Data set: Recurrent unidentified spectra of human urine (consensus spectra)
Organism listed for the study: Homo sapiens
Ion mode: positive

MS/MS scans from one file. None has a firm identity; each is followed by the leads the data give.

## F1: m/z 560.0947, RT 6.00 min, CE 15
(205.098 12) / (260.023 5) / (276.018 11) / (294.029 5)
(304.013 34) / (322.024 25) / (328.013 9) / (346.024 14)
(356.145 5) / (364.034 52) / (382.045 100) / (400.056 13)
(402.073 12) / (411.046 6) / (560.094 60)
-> No confident formula. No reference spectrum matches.

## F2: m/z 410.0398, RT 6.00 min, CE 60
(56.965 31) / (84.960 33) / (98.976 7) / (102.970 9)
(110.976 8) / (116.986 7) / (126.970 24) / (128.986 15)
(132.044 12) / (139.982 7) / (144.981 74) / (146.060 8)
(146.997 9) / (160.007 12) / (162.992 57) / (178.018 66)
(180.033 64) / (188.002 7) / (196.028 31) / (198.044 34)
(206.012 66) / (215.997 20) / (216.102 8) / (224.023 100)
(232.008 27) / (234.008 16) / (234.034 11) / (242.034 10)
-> Probably not a sample metabolite as such: calcium adduct ion, CaC15H16NO10+.

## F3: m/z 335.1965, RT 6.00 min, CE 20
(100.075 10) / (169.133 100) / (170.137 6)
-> Ion C18H27N2O4+, likely [M+H]+ of C18H26N2O4; structure open.
Peak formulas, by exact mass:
- 169.133 C9H17N2O+
- 100.075 C5H10NO+

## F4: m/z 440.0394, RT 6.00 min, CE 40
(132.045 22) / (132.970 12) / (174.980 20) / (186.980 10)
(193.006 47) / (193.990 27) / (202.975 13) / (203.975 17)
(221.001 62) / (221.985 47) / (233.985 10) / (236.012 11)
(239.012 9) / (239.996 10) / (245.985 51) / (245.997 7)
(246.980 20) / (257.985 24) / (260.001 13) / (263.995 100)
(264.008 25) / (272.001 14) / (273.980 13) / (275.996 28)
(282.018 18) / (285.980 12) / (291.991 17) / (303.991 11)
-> Probably not a sample metabolite as such: iron adduct ion, FeC17H20O10+.

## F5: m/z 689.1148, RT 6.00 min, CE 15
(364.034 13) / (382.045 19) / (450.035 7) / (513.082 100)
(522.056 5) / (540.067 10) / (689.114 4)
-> Mass differences fit C6H8O6 to 513.082. Tentative formulas, best first: C26H29N2O18S+ (score 0.32, explains 100%). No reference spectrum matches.

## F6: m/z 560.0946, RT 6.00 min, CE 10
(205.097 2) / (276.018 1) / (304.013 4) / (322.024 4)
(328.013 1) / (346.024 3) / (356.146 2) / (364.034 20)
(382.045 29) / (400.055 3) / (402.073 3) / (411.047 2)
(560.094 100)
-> No confident formula. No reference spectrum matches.

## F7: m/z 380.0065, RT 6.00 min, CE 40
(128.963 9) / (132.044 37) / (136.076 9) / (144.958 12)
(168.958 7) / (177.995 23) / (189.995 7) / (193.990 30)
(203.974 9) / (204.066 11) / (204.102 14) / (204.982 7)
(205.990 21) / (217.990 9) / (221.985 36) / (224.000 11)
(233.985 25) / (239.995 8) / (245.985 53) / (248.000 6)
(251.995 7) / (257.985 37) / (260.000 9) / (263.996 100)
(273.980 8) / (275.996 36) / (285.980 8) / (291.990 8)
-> Probably not a sample metabolite as such: calcium adduct ion, CaC11H15NO9Cl+.

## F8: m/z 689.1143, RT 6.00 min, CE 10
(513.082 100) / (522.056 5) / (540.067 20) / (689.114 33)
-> Mass differences fit C6H8O6 to 513.082. Tentative formulas, best first: C26H29N2O18S+ (score 0.79, explains 100%). Assuming C26H29N2O18S+: main product ions: 540.067 C18H22NO16S+, 522.056 C18H20NO15S+, 513.082 C20H21N2O12S+. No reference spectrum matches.

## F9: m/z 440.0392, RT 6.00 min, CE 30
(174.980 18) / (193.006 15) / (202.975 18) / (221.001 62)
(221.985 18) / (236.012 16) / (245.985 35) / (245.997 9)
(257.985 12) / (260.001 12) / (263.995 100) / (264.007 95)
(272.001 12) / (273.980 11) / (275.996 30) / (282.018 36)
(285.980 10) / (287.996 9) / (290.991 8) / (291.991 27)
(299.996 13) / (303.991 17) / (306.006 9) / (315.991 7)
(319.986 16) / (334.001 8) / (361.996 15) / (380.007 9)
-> Probably not a sample metabolite as such: iron adduct ion, FeC17H20O10+.

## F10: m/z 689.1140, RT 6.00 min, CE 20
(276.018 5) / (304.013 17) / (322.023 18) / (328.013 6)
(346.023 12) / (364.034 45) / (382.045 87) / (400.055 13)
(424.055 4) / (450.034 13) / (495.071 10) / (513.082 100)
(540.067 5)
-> Mass differences fit C6H8O6 to 513.082. Tentative formulas, best first: C26H29N2O18S+ (score 0.77, explains 100%). Assuming C26H29N2O18S+: assigned ions: 540.067 C18H22NO16S+, 513.082 C20H21N2O12S+, 495.071 C20H19N2O11S+, 450.034 C15H16NO13S+, 424.055 C14H18NO12S+, 400.055 C12H18NO12S+, 382.045 C12H16NO11S+, 364.034 C12H14NO10S+, 346.023 C12H12NO9S+, 328.013 C12H10NO8S+, 322.023 C10H12NO9S+, 304.013 C10H10NO8S+, 276.018 C9H10NO7S+. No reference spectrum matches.

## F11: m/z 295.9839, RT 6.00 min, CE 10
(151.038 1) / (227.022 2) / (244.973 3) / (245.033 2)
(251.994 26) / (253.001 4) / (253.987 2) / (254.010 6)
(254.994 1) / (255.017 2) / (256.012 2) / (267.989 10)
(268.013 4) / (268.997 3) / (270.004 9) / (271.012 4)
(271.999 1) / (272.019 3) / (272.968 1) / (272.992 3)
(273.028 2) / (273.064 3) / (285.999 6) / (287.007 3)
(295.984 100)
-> Mass differences fit CO to 267.989, CO2 to 251.994. No confident formula. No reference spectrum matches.

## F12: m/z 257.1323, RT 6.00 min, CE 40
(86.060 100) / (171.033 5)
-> Low-mass fragments fit 86.060 C4H8NO+. Tentative formulas, best first: C12H21N2O2S+ (score 0.60, explains 64%). The first would be C12H20N2O2S as [M+H]+. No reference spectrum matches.

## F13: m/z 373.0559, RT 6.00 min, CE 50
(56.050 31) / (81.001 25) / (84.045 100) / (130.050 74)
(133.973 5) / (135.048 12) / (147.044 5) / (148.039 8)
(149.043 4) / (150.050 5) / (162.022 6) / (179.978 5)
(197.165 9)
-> Low-mass fragments fit 148.039 C8H6NO2+, 130.050 C5H8NO3+, 84.045 C4H6NO+, 56.050 C3H6N+. Often a marker: 84.045 (glutamate or glutamine fragment); isomers are possible. No confident formula. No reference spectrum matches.

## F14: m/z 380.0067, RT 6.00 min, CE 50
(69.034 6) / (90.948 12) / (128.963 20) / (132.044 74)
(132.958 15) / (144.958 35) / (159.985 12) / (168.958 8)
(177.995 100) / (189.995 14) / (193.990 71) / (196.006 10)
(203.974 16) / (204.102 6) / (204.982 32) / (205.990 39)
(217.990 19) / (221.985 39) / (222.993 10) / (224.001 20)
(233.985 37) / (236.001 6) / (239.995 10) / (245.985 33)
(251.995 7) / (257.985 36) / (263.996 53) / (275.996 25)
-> Likely metal adduct ion.

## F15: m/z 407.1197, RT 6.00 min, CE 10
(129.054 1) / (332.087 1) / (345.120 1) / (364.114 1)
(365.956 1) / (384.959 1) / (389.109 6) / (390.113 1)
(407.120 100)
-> Mass differences fit H2O to 389.109, HNCO to 364.114, C2H5NO2 to 332.087. Tentative formulas, best first: C17H19N4O8+ (score 0.13, explains 58%). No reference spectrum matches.

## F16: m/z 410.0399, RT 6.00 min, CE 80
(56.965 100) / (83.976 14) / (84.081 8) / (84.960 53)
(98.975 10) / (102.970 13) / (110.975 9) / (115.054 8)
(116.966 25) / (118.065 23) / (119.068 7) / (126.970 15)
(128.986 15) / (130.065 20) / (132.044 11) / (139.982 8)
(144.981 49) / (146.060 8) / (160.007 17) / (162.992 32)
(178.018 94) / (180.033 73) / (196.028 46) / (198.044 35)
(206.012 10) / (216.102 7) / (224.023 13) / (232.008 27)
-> Probably not a sample metabolite as such: calcium adduct ion, CaC15H16NO10+. A better scan would help confirm this.

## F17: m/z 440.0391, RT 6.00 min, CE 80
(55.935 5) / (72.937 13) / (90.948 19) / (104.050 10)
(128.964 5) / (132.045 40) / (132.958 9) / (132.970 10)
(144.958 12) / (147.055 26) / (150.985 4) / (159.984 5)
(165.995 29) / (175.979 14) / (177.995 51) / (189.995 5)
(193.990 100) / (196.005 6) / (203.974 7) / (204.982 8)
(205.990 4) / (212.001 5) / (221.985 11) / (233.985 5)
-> Probably not a sample metabolite as such: iron adduct ion, FeC17H20O10+. A better scan would help confirm this.

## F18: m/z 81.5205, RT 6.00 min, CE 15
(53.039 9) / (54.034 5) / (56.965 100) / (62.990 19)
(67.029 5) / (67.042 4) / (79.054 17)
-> No confident formula. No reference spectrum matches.

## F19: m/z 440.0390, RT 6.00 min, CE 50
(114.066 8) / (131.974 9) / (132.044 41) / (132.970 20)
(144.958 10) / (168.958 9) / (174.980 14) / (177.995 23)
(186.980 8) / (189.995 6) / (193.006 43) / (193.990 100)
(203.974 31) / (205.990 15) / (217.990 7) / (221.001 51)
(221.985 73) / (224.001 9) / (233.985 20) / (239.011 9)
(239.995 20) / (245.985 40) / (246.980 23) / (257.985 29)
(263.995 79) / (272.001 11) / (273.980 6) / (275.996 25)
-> Probably not a sample metabolite as such: iron adduct ion, FeC17H20O10+. A better scan would help confirm this.
